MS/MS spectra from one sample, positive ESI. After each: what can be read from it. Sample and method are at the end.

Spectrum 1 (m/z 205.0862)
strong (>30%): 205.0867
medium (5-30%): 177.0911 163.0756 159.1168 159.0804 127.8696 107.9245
Composition C12H13O3+; not identified further. Elutes at 850 s.

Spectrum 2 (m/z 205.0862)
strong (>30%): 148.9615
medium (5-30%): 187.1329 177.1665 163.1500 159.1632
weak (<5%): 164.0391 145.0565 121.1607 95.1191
Composition C12H13O3+; not identified further. This scan alone may not settle the call. Some main peaks are unassigned, so the spectrum may be mixed. Elutes at 842 s.

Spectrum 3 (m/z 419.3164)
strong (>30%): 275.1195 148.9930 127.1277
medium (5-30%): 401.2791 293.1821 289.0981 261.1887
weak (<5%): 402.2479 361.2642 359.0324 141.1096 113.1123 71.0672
Composition C26H43O4+; not identified further. This scan alone may not settle the call. Some main peaks are unassigned, so the spectrum may be mixed. Elutes at 847 s.

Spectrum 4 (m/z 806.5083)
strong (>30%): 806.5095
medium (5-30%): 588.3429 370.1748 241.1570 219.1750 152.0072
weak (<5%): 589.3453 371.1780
[M+Na]+ of C48H69N3O6; a weak lead is CC(C)Cc1cc(Cn2c(=O)n(Cc3cc(CC(C)C)c(O)c(C(C)(C)C)c3)c(=O)n(Cc3cc(CC(C)C)c(O)c(C(C)(C)C)c3)c2=O)cc(C(C)(C)C)c1O or something close to it. Likely class: Benzene and substituted derivatives. (p = 0.51). Elutes at 853 s.
Chance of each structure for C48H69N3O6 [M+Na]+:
  Irganox 3114, CC(C)(C)c1cc(Cn2c(=O)n(Cc3cc(C(C)(C)C)c(O)c(C(C)(C)C)c3)c(=O)n(Cc3cc(C(C)(C)C)c(O)c(C(C)(C)C)c3)c2=O)cc(C(C)(C)C)c1O, p=30%
  CC(C)Cc1cc(Cn2c(=O)n(Cc3cc(CC(C)C)c(O)c(C(C)(C)C)c3)c(=O)n(Cc3cc(CC(C)C)c(O)c(C(C)(C)C)c3)c2=O)cc(C(C)(C)C)c1O, p=3%
  not listed, p=67%
Peaks:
  m/z 152.0072 C3H3N3NaO3+
  m/z 219.1750 C15H23O+
  m/z 241.1570 C15H22NaO+
  m/z 370.1748 C18H25N3NaO4+
  m/z 806.5095 precursor

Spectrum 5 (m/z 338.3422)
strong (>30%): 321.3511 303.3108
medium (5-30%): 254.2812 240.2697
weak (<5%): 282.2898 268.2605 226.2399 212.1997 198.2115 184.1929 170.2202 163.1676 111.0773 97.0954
Composition C22H44NO+; not identified further. This scan alone may not settle the call. Some main peaks are unassigned, so the spectrum may be mixed. Elutes at 851 s.

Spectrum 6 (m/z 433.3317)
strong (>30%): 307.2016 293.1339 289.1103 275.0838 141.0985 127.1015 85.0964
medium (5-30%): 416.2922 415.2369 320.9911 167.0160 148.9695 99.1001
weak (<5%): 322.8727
Best ion formula, uncertain: C27H45O4+. This scan alone may not settle the call. Some main peaks are unassigned, so the spectrum may be mixed. Elutes at 843 s.

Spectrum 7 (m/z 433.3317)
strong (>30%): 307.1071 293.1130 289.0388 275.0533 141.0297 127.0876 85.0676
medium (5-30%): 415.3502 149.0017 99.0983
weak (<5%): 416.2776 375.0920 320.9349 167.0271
Best ion formula, uncertain: C27H45O4+. This scan alone may not settle the call. Some main peaks are unassigned, so the spectrum may be mixed. Elutes at 850 s.

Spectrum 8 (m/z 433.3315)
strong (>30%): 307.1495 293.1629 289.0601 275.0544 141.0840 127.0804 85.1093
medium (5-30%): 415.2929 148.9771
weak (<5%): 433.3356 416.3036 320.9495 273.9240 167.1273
Best ion formula, uncertain: C27H45O4+. This scan alone may not settle the call. Some main peaks are unassigned, so the spectrum may be mixed. Elutes at 860 s.

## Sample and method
Source: Homo sapiens
Acquired on: LTQ Velos ETD
This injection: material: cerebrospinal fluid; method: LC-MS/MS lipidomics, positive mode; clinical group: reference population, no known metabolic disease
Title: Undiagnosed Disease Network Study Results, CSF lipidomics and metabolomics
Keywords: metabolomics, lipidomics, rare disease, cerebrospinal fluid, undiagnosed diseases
